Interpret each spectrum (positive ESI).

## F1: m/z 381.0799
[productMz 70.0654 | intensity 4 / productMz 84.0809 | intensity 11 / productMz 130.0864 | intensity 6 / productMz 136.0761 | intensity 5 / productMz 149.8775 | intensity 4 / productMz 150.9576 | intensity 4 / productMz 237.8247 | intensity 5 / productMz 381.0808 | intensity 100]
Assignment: Reads as inorganic or metal-containing ion. This scan alone may not settle the call. (p = 0.76). Elutes at 0.3 min.

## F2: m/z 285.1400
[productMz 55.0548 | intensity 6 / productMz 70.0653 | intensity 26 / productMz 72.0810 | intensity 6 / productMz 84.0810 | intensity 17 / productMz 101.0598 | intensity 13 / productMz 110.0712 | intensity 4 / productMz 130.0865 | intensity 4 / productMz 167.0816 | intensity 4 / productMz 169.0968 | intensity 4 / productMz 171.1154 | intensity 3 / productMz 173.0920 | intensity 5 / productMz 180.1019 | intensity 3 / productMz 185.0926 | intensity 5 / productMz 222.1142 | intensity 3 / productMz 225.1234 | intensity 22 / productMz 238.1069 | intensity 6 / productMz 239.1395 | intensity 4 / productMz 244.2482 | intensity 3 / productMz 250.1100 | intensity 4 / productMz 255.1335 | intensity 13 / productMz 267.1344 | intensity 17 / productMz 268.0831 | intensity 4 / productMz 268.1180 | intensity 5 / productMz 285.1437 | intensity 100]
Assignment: Small ions: 167.0816 C8H11N2O2+, 130.0865 C6H12NO2+, 84.0810 C5H10N+, 72.0810 C4H10N+, 70.0653 C4H8N+, 55.0548 C4H7+. No confident formula. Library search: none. Elutes at 0.4 min.

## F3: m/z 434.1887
[productMz 70.0655 | intensity 6 | annotation C4H8N+ / productMz 72.0812 | intensity 26 | annotation C4H10N+ / productMz 75.0215 | intensity 3 / productMz 84.0810 | intensity 6 | annotation C5H10N+ / productMz 89.0389 | intensity 3 | annotation C7H5+ / productMz 89.0442 | intensity 3 / productMz 112.0392 | intensity 5 | annotation C5H6NO2+ / productMz 112.1122 | intensity 3 | annotation C7H14N+ / productMz 112.9056 | intensity 3 / productMz 127.0868 | intensity 18 | annotation C6H11N2O+ / productMz 146.0265 | intensity 3 | annotation C5H8NO2S+ / productMz 169.0973 | intensity 46 | annotation C8H13N2O2+ / productMz 183.1127 | intensity 3 | annotation C9H15N2O2+ / productMz 198.1592 | intensity 3 | annotation C10H20N3O+ / productMz 201.0689 | intensity 24 | annotation C8H13N2O2S+ / productMz 235.0568 | intensity 4 / productMz 240.1712 | intensity 4 | annotation C12H22N3O2+ / productMz 283.9305 | intensity 3 / productMz 306.1335 | intensity 5 / productMz 323.1571 | intensity 11 | annotation C12H27N4O2S2+ / productMz 416.1711 | intensity 3 / productMz 425.8773 | intensity 3 / productMz 434.1895 | intensity 100 | annotation C17H32N5O4S2+ precursor]
Assignment: C17H32N5O4S2+; most likely C17H31N5O4S2 as [M+H]+. No structure assigned. (p = 0.83). Elutes at 0.4 min.

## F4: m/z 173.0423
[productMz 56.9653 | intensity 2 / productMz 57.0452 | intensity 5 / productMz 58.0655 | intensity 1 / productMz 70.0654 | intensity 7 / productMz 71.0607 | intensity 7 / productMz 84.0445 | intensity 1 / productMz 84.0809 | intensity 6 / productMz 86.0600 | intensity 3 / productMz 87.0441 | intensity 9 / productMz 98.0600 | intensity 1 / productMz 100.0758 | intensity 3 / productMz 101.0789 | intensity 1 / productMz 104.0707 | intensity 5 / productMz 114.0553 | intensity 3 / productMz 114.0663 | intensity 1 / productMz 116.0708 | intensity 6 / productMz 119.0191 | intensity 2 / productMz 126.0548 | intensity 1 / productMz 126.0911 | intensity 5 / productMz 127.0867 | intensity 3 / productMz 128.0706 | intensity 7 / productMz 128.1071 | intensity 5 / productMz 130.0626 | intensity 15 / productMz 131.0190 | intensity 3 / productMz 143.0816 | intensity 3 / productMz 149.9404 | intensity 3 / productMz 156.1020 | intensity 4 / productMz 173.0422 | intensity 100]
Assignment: Small ions: 87.0441 C4H7O2+, 57.0452 C2H5N2+. No confident formula. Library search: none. Elutes at 0.3 min.

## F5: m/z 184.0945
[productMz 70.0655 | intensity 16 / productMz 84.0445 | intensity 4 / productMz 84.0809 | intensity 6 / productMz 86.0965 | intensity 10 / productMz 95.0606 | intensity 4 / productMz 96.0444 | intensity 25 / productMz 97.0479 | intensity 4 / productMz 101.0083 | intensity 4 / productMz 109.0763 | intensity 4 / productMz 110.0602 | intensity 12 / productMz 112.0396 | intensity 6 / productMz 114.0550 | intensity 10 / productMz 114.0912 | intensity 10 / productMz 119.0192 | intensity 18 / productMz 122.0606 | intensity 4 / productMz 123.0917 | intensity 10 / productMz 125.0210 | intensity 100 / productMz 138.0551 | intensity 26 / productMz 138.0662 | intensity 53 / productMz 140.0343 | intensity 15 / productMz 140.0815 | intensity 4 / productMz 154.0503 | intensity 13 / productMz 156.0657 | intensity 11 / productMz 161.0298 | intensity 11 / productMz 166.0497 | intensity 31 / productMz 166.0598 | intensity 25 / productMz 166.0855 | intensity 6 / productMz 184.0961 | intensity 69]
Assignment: Mass differences fit C3H9N to 125.0210. Small ions: 138.0662 C6H8N3O+, 138.0551 C7H8NO2+, 114.0912 C6H12NO+, 114.0550 C5H8NO2+, 112.0396 C5H6NO2+, 110.0602 C6H8NO+, 86.0965 C5H12N+, 84.0809 C5H10N+, 70.0655 C4H8N+. No confident formula. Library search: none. Elutes at 0.3 min.

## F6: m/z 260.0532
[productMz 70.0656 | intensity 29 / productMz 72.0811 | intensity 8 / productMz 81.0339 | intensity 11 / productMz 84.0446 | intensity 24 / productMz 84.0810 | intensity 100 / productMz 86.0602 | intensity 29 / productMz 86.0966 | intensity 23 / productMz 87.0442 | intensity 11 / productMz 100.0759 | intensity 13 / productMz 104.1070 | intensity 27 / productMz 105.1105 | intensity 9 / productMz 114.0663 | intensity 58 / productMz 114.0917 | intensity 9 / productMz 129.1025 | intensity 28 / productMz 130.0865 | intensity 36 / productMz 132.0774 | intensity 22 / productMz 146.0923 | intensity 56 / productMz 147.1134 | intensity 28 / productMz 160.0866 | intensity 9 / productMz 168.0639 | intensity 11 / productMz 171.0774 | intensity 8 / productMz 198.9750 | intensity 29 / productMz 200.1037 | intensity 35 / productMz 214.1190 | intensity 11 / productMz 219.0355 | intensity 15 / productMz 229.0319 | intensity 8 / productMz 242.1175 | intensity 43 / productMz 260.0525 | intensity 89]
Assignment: Best ion formula, uncertain: C11H11NNaO5+. Another ion of the same compound would help confirm this. Elutes at 0.3 min.

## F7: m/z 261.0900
[productMz 55.0548 | intensity 8 | annotation C4H7+ / productMz 70.0655 | intensity 17 | annotation C4H8N+ / productMz 81.0337 | intensity 21 | annotation C5H5O+ / productMz 84.0446 | intensity 21 | annotation C4H6NO+ / productMz 84.0810 | intensity 88 | annotation C5H10N+ / productMz 86.0602 | intensity 27 | annotation C4H8NO+ / productMz 86.0966 | intensity 18 | annotation C5H12N+ / productMz 87.0442 | intensity 19 | annotation C4H7O2+ / productMz 101.0600 | intensity 15 | annotation C5H9O2+ / productMz 111.0553 | intensity 7 | annotation C5H7N2O+ / productMz 112.0756 | intensity 10 | annotation C6H10NO+ / productMz 114.0549 | intensity 9 | annotation C5H8NO2+ / productMz 114.0662 | intensity 29 / productMz 128.0706 | intensity 8 | annotation C6H10NO2+ / productMz 129.1023 | intensity 27 | annotation C6H13N2O+ / productMz 130.0862 | intensity 35 | annotation C6H12NO2+ / productMz 132.0767 | intensity 18 / productMz 136.0872 | intensity 8 / productMz 144.1021 | intensity 9 | annotation C7H14NO2+ / productMz 146.0925 | intensity 100 / productMz 147.1128 | intensity 22 | annotation C6H15N2O2+ / productMz 160.0871 | intensity 18 / productMz 170.0931 | intensity 7 / productMz 182.0930 | intensity 31 | annotation C10H14O3+• / productMz 200.1030 | intensity 41 / productMz 242.1144 | intensity 51 / productMz 243.1164 | intensity 8 / productMz 244.1172 | intensity 17]
Assignment: Best ion formula, uncertain: C10H17N2O4S+. This spectrum alone may not be enough to confirm it. (p = 0.56). Elutes at 0.3 min.

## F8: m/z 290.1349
[productMz 69.0338 | intensity 1 | annotation C4H5O+ / productMz 70.0654 | intensity 4 | annotation C4H8N+ / productMz 81.0335 | intensity 1 | annotation C5H5O+ / productMz 84.0809 | intensity 8 | annotation C5H10N+ / productMz 86.0602 | intensity 4 | annotation C4H8NO+ / productMz 87.0442 | intensity 8 | annotation C4H7O2+ / productMz 97.0284 | intensity 1 | annotation C5H5O2+ / productMz 99.0443 | intensity 2 | annotation C5H7O2+ / productMz 104.0707 | intensity 2 | annotation C4H10NO2+ / productMz 110.0713 | intensity 1 | annotation C5H8N3+ / productMz 114.0661 | intensity 1 | annotation C4H8N3O+ / productMz 116.0703 | intensity 2 | annotation C5H10NO2+ / productMz 128.0704 | intensity 1 | annotation C6H10NO2+ / productMz 129.0656 | intensity 1 | annotation C5H9N2O2+ / productMz 130.0862 | intensity 4 | annotation C6H12NO2+ / productMz 144.0656 | intensity 4 | annotation C6H10NO3+ / productMz 146.0925 | intensity 15 | annotation C5H12N3O2+ / productMz 159.0279 | intensity 15 / productMz 174.0387 | intensity 3 / productMz 182.0928 | intensity 1 | annotation C8H12N3O2+ / productMz 186.0875 | intensity 2 | annotation C7H12N3O3+ / productMz 194.0940 | intensity 1 / productMz 200.1040 | intensity 10 / productMz 230.1134 | intensity 4 | annotation C9H16N3O4+ / productMz 245.1501 | intensity 2 / productMz 272.1255 | intensity 11 / productMz 272.1505 | intensity 2 / productMz 290.1345 | intensity 100 | annotation C11H20N3O6+ precursor]
Assignment: Best ion formula, uncertain: C11H20N3O6+. This scan alone may not settle the call. (p = 0.86). Elutes at 0.4 min.

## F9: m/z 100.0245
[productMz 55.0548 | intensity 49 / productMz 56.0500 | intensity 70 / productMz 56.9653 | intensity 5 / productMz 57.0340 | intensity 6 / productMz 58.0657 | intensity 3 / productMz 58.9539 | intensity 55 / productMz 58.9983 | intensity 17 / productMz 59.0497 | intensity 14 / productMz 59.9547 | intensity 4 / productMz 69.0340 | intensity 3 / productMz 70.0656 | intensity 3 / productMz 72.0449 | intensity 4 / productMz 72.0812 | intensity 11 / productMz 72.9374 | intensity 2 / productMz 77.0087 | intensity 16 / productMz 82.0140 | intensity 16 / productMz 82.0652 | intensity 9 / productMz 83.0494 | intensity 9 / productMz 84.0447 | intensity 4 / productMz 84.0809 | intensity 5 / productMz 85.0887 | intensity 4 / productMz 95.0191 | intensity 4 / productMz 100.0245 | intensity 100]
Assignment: Likely magnesium adduct ion: MgC2H6NO2+. (p = 0.58). Elutes at 0.3 min.

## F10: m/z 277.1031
[productMz 70.0656 | intensity 6 | annotation C4H8N+ / productMz 72.0809 | intensity 8 | annotation C4H10N+ / productMz 81.0339 | intensity 6 | annotation C5H5O+ / productMz 84.0446 | intensity 75 | annotation C4H6NO+ / productMz 84.0809 | intensity 100 | annotation C5H10N+ / productMz 98.0600 | intensity 7 | annotation C5H8NO+ / productMz 102.0549 | intensity 31 | annotation C4H8NO2+ / productMz 102.0909 | intensity 5 | annotation C5H12NO+ / productMz 112.0765 | intensity 6 | annotation C6H10NO+ / productMz 114.0660 | intensity 33 / productMz 126.0550 | intensity 5 | annotation C6H8NO2+ / productMz 130.0500 | intensity 61 | annotation C5H8NO3+ / productMz 130.0863 | intensity 34 | annotation C6H12NO2+ / productMz 138.0553 | intensity 8 | annotation C7H8NO2+ / productMz 139.0508 | intensity 5 | annotation C6H7N2O2+ / productMz 144.0660 | intensity 5 | annotation C6H10NO3+ / productMz 148.0604 | intensity 64 | annotation C5H10NO4+ / productMz 161.0926 | intensity 21 | annotation C6H13N2O3+ / productMz 163.0616 | intensity 27 / productMz 170.0816 | intensity 6 | annotation C8H12NO3+ / productMz 192.0758 | intensity 5 / productMz 196.0614 | intensity 7 | annotation C9H10NO4+ / productMz 230.1394 | intensity 5 / productMz 231.1336 | intensity 19 / productMz 258.1086 | intensity 10 / productMz 258.1345 | intensity 6 / productMz 259.0912 | intensity 6 / productMz 259.1319 | intensity 9]
Assignment: Tentatively .gamma.-Glutamyl-L-glutamic Acid, NC(CCC(=O)NC(CCC(=O)O)C(=O)O)C(=O)O (C10H16N2O7, [M+H]+). Likely class: Carboxylic acids and derivatives. (p = 0.54). Elutes at 0.3 min.
Possible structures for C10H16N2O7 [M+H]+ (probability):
- 54% .gamma.-Glutamyl-L-glutamic Acid, NC(CCC(=O)NC(CCC(=O)O)C(=O)O)C(=O)O
- 9% Glu-glu, NC(CCC(=O)O)C(=O)NC(CCC(=O)O)C(=O)O
- 37% none of these

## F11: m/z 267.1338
[productMz 55.0550 | intensity 16 | annotation C4H7+ / productMz 60.0654 | intensity 3 / productMz 70.0659 | intensity 5 | annotation C4H8N+ / productMz 84.0809 | intensity 28 | annotation C5H10N+ / productMz 96.0447 | intensity 6 | annotation C5H6NO+ / productMz 101.0598 | intensity 34 | annotation C5H9O2+ / productMz 108.0447 | intensity 4 | annotation C6H6NO+ / productMz 110.0717 | intensity 3 / productMz 110.9428 | intensity 3 / productMz 123.0919 | intensity 4 | annotation C7H11N2+ / productMz 130.0865 | intensity 5 | annotation C6H12NO2+ / productMz 132.1683 | intensity 3 / productMz 136.0620 | intensity 35 / productMz 148.0604 | intensity 4 | annotation C5H10NO4+ / productMz 148.0759 | intensity 4 | annotation C9H10NO+ / productMz 149.0719 | intensity 7 | annotation C8H9N2O+ / productMz 150.0555 | intensity 14 | annotation C8H8NO2+ / productMz 162.0564 | intensity 3 / productMz 164.0710 | intensity 5 | annotation C9H10NO2+ / productMz 167.0813 | intensity 24 | annotation C8H11N2O2+ / productMz 168.0659 | intensity 4 | annotation C8H10NO3+ / productMz 181.0975 | intensity 4 | annotation C9H13N2O2+ / productMz 197.0563 | intensity 19 | annotation C8H9N2O4+ / productMz 208.0609 | intensity 17 | annotation C10H10NO4+ / productMz 223.1451 | intensity 7 | annotation C12H19N2O2+ / productMz 249.1236 | intensity 4 | annotation C13H17N2O3+ / productMz 267.1333 | intensity 100 | annotation C13H19N2O4+ precursor]
Assignment: Composition C13H19N2O4+; not identified further. Another ion of the same compound would help confirm this. (p = 0.98). Elutes at 0.4 min.

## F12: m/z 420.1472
[productMz 82.8736 | intensity 2 / productMz 84.0807 | intensity 3 | annotation C5H10N+ / productMz 100.9202 | intensity 2 / productMz 100.9638 | intensity 2 / productMz 125.9490 | intensity 2 / productMz 213.1456 | intensity 3 | annotation C10H22NaO3+ / productMz 217.9517 | intensity 2 / productMz 258.0941 | intensity 12 | annotation C9H17NNaO6+ / productMz 403.1353 | intensity 3 / productMz 420.1472 | intensity 100 | annotation C15H27NNaO11+ precursor]
Assignment: Best ion formula, uncertain: C15H27NNaO11+. This scan alone may not settle the call. (p = 0.79). Elutes at 0.3 min.
Possible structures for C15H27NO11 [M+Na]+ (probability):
- 12% COC1OC(CO)C(O)C(OC2OC(CO)C(O)C(O)C2O)C1NC(C)=O
- 8% beta-Galp-(1->4)-GlcpNAc-OMe, COC1OC(CO)C(OC2OC(CO)C(O)C(O)C2O)C(O)C1NC(C)=O
- 5% COCC1OC(O)C(NC(C)=O)C(OC2OC(CO)C(O)C(O)C2O)C1O
- 4% C=C(N)COCC1OC(OC2(CO)OC(CO)C(O)C2O)C(O)C(O)C1O
- 71% none of these

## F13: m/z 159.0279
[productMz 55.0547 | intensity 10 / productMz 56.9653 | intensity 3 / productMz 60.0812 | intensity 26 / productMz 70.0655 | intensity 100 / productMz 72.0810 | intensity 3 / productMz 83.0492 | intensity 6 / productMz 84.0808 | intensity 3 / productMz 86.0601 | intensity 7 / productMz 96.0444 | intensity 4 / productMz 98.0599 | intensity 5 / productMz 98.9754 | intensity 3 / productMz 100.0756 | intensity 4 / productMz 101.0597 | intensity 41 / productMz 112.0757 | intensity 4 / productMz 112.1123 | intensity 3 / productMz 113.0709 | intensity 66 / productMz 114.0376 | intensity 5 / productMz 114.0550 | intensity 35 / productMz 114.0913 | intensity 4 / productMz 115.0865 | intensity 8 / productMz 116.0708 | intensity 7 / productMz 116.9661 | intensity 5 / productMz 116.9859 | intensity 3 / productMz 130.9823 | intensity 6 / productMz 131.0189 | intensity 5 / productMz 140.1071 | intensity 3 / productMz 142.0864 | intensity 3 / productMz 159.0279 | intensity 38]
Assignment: Small ions: 83.0492 C5H7O+, 55.0547 C4H7+. No confident formula. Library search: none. Elutes at 0.3 min.

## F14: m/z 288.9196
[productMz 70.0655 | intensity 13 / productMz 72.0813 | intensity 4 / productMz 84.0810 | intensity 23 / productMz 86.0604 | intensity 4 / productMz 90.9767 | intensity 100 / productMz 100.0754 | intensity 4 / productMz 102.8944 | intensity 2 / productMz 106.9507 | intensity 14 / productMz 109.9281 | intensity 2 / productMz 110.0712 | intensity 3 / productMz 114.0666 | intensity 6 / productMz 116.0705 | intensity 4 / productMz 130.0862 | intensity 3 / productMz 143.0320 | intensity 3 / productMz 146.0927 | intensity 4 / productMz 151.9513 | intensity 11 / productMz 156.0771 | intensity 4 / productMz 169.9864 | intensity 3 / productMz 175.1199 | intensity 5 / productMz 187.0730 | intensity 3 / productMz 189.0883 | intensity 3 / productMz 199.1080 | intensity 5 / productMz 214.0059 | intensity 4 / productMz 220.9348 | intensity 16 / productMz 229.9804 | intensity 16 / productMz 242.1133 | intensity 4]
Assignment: Reads as inorganic or metal-containing ion. This scan alone may not settle the call. (p = 0.78). Elutes at 0.3 min.

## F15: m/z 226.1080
[productMz 55.0547 | intensity 22 | annotation C4H7+ / productMz 59.0495 | intensity 3 | annotation C3H7O+ / productMz 70.0655 | intensity 7 | annotation C4H8N+ / productMz 82.0651 | intensity 2 / productMz 83.0493 | intensity 7 | annotation C5H7O+ / productMz 84.0442 | intensity 2 / productMz 84.0809 | intensity 17 | annotation C5H10N+ / productMz 85.0646 | intensity 6 | annotation C5H9O+ / productMz 87.0439 | intensity 4 | annotation C4H7O2+ / productMz 96.0444 | intensity 16 | annotation C5H6NO+ / productMz 101.0597 | intensity 35 | annotation C5H9O2+ / productMz 108.0444 | intensity 17 | annotation C6H6NO+ / productMz 110.0596 | intensity 2 / productMz 110.0714 | intensity 7 / productMz 114.0655 | intensity 4 / productMz 126.0550 | intensity 57 | annotation C6H8NO2+ / productMz 127.0585 | intensity 2 / productMz 136.0755 | intensity 2 / productMz 140.0336 | intensity 4 | annotation C6H6NO3+ / productMz 156.0761 | intensity 4 / productMz 180.0644 | intensity 2 / productMz 180.1011 | intensity 4 | annotation C10H14NO2+ / productMz 181.1335 | intensity 2 / productMz 182.0801 | intensity 5 / productMz 208.0966 | intensity 33 | annotation C11H14NO3+ / productMz 209.0929 | intensity 4 / productMz 209.1284 | intensity 7 / productMz 226.1066 | intensity 100 | annotation C11H16NO4+ precursor]
Assignment: C11H16NO4+; most likely C11H15NO4 as [M+H]+. No structure assigned. (p = 0.84). Elutes at 0.4 min.

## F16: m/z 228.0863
[productMz 70.0654 | intensity 14 | annotation C4H8N+ / productMz 72.0447 | intensity 2 / productMz 72.0811 | intensity 10 | annotation C4H10N+ / productMz 81.0337 | intensity 5 | annotation C5H5O+ / productMz 83.0606 | intensity 3 / productMz 84.0446 | intensity 3 / productMz 84.0809 | intensity 8 | annotation C5H10N+ / productMz 86.0601 | intensity 3 / productMz 98.0602 | intensity 2 / productMz 100.0757 | intensity 100 | annotation C5H10NO+ / productMz 101.0599 | intensity 2 / productMz 114.0662 | intensity 16 / productMz 114.0914 | intensity 8 | annotation C6H12NO+ / productMz 116.0708 | intensity 4 / productMz 127.0326 | intensity 4 / productMz 130.0860 | intensity 2 / productMz 132.0765 | intensity 8 / productMz 142.0864 | intensity 4 | annotation C7H12NO2+ / productMz 142.1228 | intensity 10 / productMz 152.0712 | intensity 2 / productMz 166.0866 | intensity 4 / productMz 183.1132 | intensity 5 / productMz 184.1081 | intensity 6 / productMz 212.1035 | intensity 5 / productMz 213.1606 | intensity 4 / productMz 213.1967 | intensity 3]
Assignment: Best ion formula, uncertain: C10H14NO5+. This spectrum alone may not be enough to confirm it. (p = 0.71). Elutes at 0.4 min.

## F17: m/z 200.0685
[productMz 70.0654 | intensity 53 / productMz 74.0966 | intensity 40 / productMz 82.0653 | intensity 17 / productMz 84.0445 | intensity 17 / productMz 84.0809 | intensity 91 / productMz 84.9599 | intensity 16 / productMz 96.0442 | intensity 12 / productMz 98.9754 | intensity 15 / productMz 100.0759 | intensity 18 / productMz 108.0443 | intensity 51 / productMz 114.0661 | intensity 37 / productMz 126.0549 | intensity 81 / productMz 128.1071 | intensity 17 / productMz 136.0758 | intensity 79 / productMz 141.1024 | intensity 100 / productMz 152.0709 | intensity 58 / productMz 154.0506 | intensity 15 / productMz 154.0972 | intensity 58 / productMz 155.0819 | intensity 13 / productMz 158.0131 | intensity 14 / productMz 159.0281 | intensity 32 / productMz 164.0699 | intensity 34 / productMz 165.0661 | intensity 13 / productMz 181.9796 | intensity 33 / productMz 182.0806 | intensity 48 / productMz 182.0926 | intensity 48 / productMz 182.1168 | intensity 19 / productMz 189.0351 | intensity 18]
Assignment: Best ion formula, uncertain: C7H15KNO3+. Another ion of the same compound would help confirm this. Elutes at 0.3 min.

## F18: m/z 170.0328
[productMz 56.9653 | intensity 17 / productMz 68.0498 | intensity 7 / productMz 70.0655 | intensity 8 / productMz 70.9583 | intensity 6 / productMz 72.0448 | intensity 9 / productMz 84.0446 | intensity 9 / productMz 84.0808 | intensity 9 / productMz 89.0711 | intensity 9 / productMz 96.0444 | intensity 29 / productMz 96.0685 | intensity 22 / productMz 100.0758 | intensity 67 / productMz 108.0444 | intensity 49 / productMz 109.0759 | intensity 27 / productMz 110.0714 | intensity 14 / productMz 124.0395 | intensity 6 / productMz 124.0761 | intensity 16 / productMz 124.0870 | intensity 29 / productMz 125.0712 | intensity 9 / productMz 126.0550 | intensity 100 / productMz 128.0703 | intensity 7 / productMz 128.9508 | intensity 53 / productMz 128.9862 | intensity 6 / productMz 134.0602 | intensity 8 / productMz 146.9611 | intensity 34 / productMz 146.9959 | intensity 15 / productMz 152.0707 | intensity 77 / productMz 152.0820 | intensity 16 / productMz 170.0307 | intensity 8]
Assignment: Reads as inorganic or metal-containing ion. This scan alone may not settle the call. (p = 0.78). Elutes at 0.3 min.

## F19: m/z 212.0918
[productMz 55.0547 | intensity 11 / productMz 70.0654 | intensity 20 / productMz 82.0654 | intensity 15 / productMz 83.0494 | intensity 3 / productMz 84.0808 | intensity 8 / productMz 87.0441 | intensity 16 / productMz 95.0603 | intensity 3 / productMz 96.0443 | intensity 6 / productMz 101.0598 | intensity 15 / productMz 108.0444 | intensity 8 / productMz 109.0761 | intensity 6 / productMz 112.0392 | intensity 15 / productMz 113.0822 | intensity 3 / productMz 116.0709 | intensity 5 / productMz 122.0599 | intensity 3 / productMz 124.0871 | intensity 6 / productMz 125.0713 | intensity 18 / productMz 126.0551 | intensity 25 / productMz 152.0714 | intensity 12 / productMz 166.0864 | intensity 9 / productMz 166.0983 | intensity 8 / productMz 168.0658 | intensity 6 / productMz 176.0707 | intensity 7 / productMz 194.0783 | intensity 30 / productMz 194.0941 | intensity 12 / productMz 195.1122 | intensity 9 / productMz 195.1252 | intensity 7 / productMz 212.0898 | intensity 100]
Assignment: Mass differences fit 2 H2O to 176.0707, CH2O2 to 166.0864, C2H4O2 to 152.0714, C5H7NO3 to 83.0494. Small ions: 168.0658 C8H10NO3+, 152.0714 C8H10NO2+, 126.0551 C6H8NO2+, 122.0599 C7H8NO+, 116.0709 C5H10NO2+, 112.0392 C5H6NO2+, 109.0761 C6H9N2+, 108.0444 C6H6NO+, 101.0598 C5H9O2+, 96.0443 C5H6NO+, 95.0603 C5H7N2+, 87.0441 C4H7O2+, 84.0808 C5H10N+, 83.0494 C5H7O+, 82.0654 C5H8N+, 70.0654 C4H8N+, 55.0547 C4H7+. No confident formula. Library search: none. Elutes at 0.4 min.

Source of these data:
Organism or sample type: Rattus
Mass spectrometer: Q Exactive
Preparation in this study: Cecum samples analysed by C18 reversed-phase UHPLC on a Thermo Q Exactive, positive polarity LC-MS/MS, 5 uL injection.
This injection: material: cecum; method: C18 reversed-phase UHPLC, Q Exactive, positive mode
Project: SEED - Rat Cecum
